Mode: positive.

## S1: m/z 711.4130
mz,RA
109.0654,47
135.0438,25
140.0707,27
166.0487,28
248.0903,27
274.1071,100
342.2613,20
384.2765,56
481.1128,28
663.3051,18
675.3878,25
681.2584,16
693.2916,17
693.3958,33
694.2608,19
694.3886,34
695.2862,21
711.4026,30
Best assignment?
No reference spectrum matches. No confident formula. Mass differences fit NH3 to 694.3886. By mass alone: 109.0654 C7H9O+. Retention time: 4.3 min.

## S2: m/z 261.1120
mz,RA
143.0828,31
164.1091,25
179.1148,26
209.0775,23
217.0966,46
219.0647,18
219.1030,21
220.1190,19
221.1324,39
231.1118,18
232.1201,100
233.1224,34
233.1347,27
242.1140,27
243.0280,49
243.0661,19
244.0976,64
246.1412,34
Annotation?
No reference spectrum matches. No confident formula. Mass differences fit C3H6 to 219.0647. Retention time: 4.4 min.

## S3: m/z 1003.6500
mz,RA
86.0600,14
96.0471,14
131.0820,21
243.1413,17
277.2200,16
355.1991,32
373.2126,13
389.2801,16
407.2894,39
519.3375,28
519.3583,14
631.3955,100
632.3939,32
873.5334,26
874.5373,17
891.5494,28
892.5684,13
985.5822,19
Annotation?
Ion C55H91N2O14+, likely [M+NH4]+ of C55H87NO14; structure open. Retention time: 4.5 min.
Candidates for C55H87NO14 [M+NH4]+, with the chance of each: Umirolimus, CCOCCOC1CCC(CC(C)C2CC(=O)C(C)C=C(C)C(O)C(OC)C(=O)C(C)CC(C)C=CC=CC=C(C)C(OC)CC3CCC(C)C(O)(O3)C(=O)C(=O)N3CCCCC3C(=O)O2)CC1OC (0.46); CCCOCCOC1CC2CCC(C)C(O)(O2)C(=O)C(=O)N2CCCCC2C(=O)OC(C(C)CC2CCC(O)C(OC)C2)CC(=O)C(C)C=C(C)C(O)C(OC)C(=O)C(C)CC(C)C=CC=CC=C1C (0.04); not listed (0.50)

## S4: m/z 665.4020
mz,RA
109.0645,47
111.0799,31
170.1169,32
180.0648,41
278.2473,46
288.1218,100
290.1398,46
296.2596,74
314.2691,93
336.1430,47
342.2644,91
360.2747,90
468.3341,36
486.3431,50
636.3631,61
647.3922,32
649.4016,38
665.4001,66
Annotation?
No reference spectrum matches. No confident formula. Mass differences fit H2O to 647.3922. Retention time: 4.4 min.

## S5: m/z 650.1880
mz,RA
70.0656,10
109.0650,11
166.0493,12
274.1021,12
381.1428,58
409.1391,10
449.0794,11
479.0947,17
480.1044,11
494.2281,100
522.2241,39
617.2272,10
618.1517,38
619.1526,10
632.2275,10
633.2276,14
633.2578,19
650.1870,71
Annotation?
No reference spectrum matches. No confident formula. By mass alone: 109.0650 C7H9O+, 70.0656 C4H8N+. Retention time: 4.2 min.

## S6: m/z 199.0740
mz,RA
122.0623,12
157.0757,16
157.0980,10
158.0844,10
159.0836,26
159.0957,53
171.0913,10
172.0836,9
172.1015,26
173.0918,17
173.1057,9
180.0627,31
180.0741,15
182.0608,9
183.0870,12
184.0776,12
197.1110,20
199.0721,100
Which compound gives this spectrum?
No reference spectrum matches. No confident formula. By mass alone: 157.0757 C10H9N2+. Retention time: 4.3 min.

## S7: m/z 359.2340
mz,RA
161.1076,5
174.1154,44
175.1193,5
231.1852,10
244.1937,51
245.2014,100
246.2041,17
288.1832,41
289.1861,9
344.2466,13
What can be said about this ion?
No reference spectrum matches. Candidate ion formulas, none certain: C21H31N2O3+ 0.78. The first would be C21H30N2O3 as [M+H]+. By mass alone: 161.1076 C10H13N2+. Retention time: 4.4 min.

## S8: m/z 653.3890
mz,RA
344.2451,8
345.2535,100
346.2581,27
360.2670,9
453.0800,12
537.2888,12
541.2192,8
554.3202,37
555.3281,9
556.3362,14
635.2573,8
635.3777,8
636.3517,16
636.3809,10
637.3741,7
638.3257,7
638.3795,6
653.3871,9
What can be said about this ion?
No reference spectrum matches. No confident formula. Retention time: 4.4 min.

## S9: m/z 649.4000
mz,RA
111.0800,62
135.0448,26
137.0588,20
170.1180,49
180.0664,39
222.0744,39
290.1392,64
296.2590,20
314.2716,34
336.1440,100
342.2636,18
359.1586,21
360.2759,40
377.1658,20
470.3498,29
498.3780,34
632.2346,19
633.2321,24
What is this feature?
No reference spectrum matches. No confident formula. By mass alone: 170.1180 C9H16NO2+. Retention time: 4.4 min.

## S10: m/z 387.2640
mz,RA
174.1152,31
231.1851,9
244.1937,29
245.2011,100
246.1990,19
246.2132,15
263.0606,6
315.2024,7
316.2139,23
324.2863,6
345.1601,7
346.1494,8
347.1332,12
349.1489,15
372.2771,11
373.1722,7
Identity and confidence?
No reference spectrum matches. Candidate ion formulas, none certain: C23H35N2O3+ 0.20. Retention time: 4.5 min.

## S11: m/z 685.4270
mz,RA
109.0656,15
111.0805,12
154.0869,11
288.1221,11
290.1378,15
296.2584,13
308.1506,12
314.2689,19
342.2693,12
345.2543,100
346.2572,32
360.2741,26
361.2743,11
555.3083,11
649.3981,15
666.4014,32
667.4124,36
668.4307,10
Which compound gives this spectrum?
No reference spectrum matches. No confident formula. By mass alone: 154.0869 C8H12NO2+, 109.0656 C7H9O+. Retention time: 4.4 min.

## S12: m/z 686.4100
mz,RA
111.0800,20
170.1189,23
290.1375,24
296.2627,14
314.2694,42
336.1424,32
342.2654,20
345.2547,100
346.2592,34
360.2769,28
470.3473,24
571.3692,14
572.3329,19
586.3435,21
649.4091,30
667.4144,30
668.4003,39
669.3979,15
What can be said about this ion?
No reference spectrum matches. No confident formula. Mass differences fit H2O to 668.4003. Retention time: 4.4 min.

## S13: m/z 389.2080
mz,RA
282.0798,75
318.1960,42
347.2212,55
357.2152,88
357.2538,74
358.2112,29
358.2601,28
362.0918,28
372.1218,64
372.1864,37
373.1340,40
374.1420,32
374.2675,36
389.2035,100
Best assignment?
Best ion formula, uncertain: C21H29N2O5+. Retention time: 4.4 min.

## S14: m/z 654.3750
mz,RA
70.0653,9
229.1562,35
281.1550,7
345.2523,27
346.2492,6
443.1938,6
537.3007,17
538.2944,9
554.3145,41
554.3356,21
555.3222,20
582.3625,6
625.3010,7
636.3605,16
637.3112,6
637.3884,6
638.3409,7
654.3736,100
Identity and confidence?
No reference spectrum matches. Candidate ion formulas, none certain: C34H53N3NaO8+ 0.09. By mass alone: 70.0653 C4H8N+. Commonly read as 70.0653 (proline immonium), though other structures fit. Retention time: 4.3 min.

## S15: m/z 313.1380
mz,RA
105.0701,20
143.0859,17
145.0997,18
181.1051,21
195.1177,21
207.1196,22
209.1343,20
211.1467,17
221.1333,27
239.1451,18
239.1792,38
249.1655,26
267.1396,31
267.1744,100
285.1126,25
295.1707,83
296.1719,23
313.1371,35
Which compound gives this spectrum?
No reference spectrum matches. No confident formula. By mass alone: 143.0859 C11H11+, 105.0701 C8H9+. Retention time: 4.4 min.

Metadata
Mass spectrometer: Xevo TQ MS
Run type: pooled QC
Study: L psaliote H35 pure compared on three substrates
Tags: Hyperparasite fungi
Accession: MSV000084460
